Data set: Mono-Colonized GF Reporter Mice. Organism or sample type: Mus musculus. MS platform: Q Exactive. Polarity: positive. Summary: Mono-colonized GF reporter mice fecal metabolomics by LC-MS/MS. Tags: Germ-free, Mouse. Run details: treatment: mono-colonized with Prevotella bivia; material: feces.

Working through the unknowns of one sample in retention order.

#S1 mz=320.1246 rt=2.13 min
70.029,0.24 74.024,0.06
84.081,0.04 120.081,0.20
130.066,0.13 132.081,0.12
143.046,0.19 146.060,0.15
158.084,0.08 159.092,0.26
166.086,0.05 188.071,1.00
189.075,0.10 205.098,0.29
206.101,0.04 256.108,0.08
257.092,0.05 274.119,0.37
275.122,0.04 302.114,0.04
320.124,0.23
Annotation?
Tentatively NC(CC(=O)NC(Cc1c[nH]c2ccccc12)C(=O)O)C(=O)O or a related isomer (C15H17N3O5, [M+H]+). Class: Carboxylic acids and derivatives.
Assigned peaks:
- 70.029: C3H4NO+
- 74.024: C2H4NO2+
- 84.081: C5H10N+
- 120.081: C8H10N+
- 130.066: C9H8N+
- 132.081: C9H10N+
- 143.046: C5H7N2O3+
- 146.060: C9H8NO+
- 159.092: C10H11N2+
- 166.086: C9H12NO2+
- 188.071: C11H10NO2+
- 205.098: C11H13N2O2+
- 256.108: C14H14N3O2+ (CH2O2 + H2O lost)
- 257.092: C14H13N2O3+ (CH5NO2 lost)
- 274.119: C14H16N3O3+ (CH2O2 lost)
- 302.114: C15H16N3O4+ (H2O lost)
- 320.124: precursor
Ranked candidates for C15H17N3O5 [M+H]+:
- NC(CC(=O)NC(Cc1c[nH]c2ccccc12)C(=O)O)C(=O)O: 40%
- aspartyltryptophan, NC(CC(=O)O)C(=O)NC(Cc1c[nH]c2ccccc12)C(=O)O: 21%
- other: 39%

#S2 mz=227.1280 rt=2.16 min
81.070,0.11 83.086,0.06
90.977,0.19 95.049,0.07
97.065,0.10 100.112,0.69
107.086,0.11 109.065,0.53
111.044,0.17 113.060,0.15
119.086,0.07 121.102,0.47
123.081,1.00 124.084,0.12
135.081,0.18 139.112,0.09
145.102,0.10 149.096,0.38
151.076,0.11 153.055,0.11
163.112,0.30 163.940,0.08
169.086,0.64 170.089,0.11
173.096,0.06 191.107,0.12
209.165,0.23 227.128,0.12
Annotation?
Likely formula C12H18O4 ([M+H]+, ion C12H19O4+).
Assigned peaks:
- 81.070: C6H9+
- 83.086: C6H11+
- 95.049: C6H7O+
- 97.065: C6H9O+
- 107.086: C8H11+
- 109.065: C7H9O+
- 111.044: C6H7O2+
- 113.060: C6H9O2+
- 119.086: C9H11+
- 121.102: C9H13+
- 123.081: C8H11O+
- 135.081: C9H11O+ (C3H8O3 lost)
- 139.112: C9H15O+ (C3H4O3 lost)
- 145.102: C11H13+ (CH6O4 lost)
- 149.096: C10H13O+ (C2H6O3 lost)
- 151.076: C9H11O2+ (C3H8O2 lost)
- 153.055: C8H9O3+ (C4H10O lost)
- 163.112: C11H15O+ (CH2O2 + H2O lost)
- 169.086: C9H13O3+ (C3H6O lost)
- 173.096: C12H13O+ (3 H2O lost)
- 191.107: C12H15O2+ (2 H2O lost)
- 227.128: precursor

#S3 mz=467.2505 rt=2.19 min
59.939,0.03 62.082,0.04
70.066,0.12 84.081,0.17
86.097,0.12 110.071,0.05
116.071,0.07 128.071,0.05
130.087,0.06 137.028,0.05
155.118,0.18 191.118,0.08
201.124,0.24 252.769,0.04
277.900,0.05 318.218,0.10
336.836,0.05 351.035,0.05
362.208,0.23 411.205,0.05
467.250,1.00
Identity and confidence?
Best ion formula, uncertain: C22H35N4O7+. This scan alone may not settle the call.
Assigned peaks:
- 70.066: C4H8N+
- 84.081: C5H10N+
- 86.097: C5H12N+
- 110.071: C5H8N3+
- 116.071: C5H10NO2+
- 128.071: C6H10NO2+
- 130.087: C6H12NO2+
- 155.118: C8H15N2O+
- 191.118: C11H15N2O+
- 201.124: C9H17N2O3+
- 318.218: C18H28N3O2+
- 362.208: C19H28N3O4+
- 467.250: precursor

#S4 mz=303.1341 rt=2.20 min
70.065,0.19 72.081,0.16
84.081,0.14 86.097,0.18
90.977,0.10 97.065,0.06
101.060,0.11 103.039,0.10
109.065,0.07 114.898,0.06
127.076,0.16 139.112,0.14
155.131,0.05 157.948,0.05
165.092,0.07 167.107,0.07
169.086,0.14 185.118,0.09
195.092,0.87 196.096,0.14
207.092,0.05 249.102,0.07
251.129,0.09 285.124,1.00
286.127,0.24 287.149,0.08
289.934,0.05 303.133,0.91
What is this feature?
[M+H]+ of C16H18N2O4; best candidate, uncertain: Aspergillspin B, OCC(O)C(O)CC(O)c1nccc2c1[nH]c1ccccc12.
Assigned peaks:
- 70.065: C4H8N+
- 72.081: C4H10N+
- 84.081: C5H10N+
- 86.097: C5H12N+
- 97.065: C6H9O+
- 101.060: C5H9O2+
- 103.039: C4H7O3+
- 109.065: C7H9O+
- 127.076: C7H11O2+
- 139.112: C9H15O+
- 165.092: C10H13O2+
- 167.107: C10H15O2+
- 169.086: C9H13O3+
- 195.092: C13H11N2+
- 207.092: C14H11N2+ (C2H8O4 lost)
- 249.102: C16H13N2O+ (3 H2O lost)
- 285.124: C16H17N2O3+ (H2O lost)
- 303.133: precursor
Ranked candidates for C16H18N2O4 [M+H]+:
- Aspergillspin B, OCC(O)C(O)CC(O)c1nccc2c1[nH]c1ccccc12: 51%
- other: 49%

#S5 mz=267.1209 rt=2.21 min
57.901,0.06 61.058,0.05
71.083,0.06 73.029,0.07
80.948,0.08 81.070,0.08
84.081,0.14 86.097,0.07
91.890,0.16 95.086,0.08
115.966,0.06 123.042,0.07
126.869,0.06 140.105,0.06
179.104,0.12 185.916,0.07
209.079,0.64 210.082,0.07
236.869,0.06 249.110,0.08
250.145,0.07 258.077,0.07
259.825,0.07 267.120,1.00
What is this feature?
Neutral losses: H2O to 249.110. Low-mass fragments fit 95.086 C7H11+, 86.097 C5H12N+, 84.081 C5H10N+, 81.070 C6H9+, 73.029 C3H5O2+. Commonly read as 84.081 (lysine or pipecolate immonium), though other structures fit.

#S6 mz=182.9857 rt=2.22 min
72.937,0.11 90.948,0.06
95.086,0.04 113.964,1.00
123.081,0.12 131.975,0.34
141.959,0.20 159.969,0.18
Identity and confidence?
Reads as inorganic or metal-containing ion.

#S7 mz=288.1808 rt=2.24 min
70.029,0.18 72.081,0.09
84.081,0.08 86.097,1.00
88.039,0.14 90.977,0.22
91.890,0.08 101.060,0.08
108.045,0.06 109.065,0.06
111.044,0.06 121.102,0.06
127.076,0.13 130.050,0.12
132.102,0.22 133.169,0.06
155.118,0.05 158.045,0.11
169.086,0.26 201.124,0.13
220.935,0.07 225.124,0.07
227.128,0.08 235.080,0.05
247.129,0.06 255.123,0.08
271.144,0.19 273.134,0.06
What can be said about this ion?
Tentatively Asp-C10:0, CCCCCCCCCC(=O)NC(CC(=O)O)C(=O)O or a related isomer (C14H25NO5, [M+H]+). Class: Carboxylic acids and derivatives.
Assigned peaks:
- 70.029: C3H4NO+
- 72.081: C4H10N+
- 84.081: C5H10N+
- 86.097: C5H12N+
- 88.039: C3H6NO2+
- 101.060: C5H9O2+
- 108.045: C6H6NO+
- 109.065: C7H9O+
- 111.044: C6H7O2+
- 121.102: C9H13+
- 127.076: C7H11O2+
- 130.050: C5H8NO3+
- 132.102: C6H14NO2+
- 158.045: C6H8NO4+
- 169.086: C9H13O3+
- 227.128: C12H19O4+ (C2H7NO lost)

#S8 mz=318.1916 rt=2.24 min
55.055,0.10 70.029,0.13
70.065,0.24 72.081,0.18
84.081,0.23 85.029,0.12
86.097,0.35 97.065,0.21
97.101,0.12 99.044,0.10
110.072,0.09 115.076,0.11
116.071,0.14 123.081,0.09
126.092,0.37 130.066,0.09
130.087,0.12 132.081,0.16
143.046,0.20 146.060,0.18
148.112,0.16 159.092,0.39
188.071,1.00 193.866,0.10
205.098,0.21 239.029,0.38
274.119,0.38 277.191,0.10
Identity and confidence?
Best ion formula, uncertain: C15H28NO6+. This scan alone may not settle the call.
Assigned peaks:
- 55.055: C4H7+
- 70.029: C3H4NO+
- 70.065: C4H8N+
- 72.081: C4H10N+
- 84.081: C5H10N+
- 85.029: C4H5O2+
- 86.097: C5H12N+
- 97.065: C6H9O+
- 97.101: C7H13+
- 99.044: C5H7O2+
- 115.076: C6H11O2+
- 116.071: C5H10NO2+
- 123.081: C8H11O+
- 126.092: C7H12NO+
- 130.066: C9H8N+
- 130.087: C6H12NO2+
- 132.081: C9H10N+
- 146.060: C9H8NO+
- 148.112: C10H14N+
